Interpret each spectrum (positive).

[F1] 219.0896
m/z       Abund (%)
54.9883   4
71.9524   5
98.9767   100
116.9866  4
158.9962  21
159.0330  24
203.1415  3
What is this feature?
Reads as metal adduct ion. Confidence 0.71. It comes off at 579 s.

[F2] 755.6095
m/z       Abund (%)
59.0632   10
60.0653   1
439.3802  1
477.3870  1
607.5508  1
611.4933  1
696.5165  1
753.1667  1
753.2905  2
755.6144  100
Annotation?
Best ion formula, uncertain: C46H84NaO6+. Another ion of the same compound would help confirm this. It comes off at 572 s.

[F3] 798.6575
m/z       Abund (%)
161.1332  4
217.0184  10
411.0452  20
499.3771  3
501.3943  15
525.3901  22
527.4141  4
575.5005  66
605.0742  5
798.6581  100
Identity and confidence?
Best ion formula, uncertain: C50H88NO6+. It comes off at 566 s.
Assigned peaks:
798.6581: C50H88NO6+ (precursor)
575.5005: C37H67O4+
501.3943: C32H53O4+
499.3771: C32H51O4+
161.1332: C12H17+

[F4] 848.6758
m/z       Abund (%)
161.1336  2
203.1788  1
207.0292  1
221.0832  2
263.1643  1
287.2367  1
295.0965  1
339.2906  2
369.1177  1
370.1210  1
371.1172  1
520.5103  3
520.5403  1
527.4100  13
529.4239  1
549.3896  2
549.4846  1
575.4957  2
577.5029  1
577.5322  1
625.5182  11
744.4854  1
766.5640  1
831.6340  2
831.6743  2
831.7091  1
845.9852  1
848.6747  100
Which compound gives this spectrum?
Best ion formula, uncertain: C54H90NO6+. Confidence 0.76. It comes off at 567 s.
Assigned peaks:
848.6747: C54H90NO6+ (precursor)
831.6743: C54H89NO5+•
625.5182: C41H69O4+
577.5322: C41H69O+
549.4846: C35H65O4+
529.4239: C34H57O4+
527.4100: C34H55O4+
520.5103: C34H66NO2+
339.2906: C21H39O3+
295.0965: C18H15O4+
287.2367: C20H31O+
263.1643: C16H23O3+
221.0832: C15H11NO+•
207.0292: C10H7O5+
203.1788: C15H23+
161.1336: C12H17+

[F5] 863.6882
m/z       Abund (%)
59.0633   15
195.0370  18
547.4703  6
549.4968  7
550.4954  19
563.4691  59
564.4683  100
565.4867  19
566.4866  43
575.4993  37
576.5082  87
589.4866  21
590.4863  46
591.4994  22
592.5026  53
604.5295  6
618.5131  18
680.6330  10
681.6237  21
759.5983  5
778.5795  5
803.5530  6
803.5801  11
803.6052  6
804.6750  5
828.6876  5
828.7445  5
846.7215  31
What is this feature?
Best ion formula, uncertain: C54H91N2O6+. Another ion of the same compound would help confirm this. Confidence 0.81. It comes off at 555 s.
Assigned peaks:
680.6330: C46H82NO2+
604.5295: C38H70NO4+
592.5026: C37H68O5+•
591.4994: C37H67O5+
575.4993: C32H67N2O6+
566.4866: C42H62+•
564.4683: C37H60N2O2+•
563.4691: C35H63O5+
549.4968: C34H65N2O3+

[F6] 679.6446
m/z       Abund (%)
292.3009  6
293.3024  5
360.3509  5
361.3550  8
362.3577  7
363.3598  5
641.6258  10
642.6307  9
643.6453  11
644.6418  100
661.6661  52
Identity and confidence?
Reads as inorganic or metal-containing ion. Confidence 0.80. It comes off at 559 s.

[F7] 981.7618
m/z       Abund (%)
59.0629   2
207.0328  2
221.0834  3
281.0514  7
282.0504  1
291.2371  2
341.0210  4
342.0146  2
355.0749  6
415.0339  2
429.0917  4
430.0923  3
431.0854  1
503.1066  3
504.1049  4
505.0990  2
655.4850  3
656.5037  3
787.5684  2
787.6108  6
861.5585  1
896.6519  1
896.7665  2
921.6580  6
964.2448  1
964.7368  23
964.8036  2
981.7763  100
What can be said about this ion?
Best ion formula, uncertain: C56H106N2O9P+. It comes off at 581 s.

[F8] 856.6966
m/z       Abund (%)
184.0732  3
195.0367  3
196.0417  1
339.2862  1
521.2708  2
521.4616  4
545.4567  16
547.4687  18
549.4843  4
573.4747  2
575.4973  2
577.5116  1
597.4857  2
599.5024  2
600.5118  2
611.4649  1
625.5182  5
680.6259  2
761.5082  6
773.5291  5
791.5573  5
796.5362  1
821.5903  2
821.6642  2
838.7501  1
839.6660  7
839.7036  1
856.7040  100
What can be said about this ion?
Best ion formula, uncertain: C53H94NO7+. Confidence 0.52. It comes off at 560 s.
Assigned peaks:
856.7040: C53H94NO7+ (precursor)
821.6642: C53H89O6+
680.6259: C50H80+•
625.5182: C41H69O4+
611.4649: C39H63O5+
599.5024: C39H67O4+
597.4857: C39H65O4+
573.4747: C33H65O7+
547.4687: C35H63O4+
545.4567: C35H61O4+
521.4616: C36H59NO+•
184.0732: C9H12O4+•

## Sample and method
Organism: Homo sapiens
Sample metadata: clinical group: bipolar disorder (type I); material: fasted plasma; method: positive mode QTOF
Study: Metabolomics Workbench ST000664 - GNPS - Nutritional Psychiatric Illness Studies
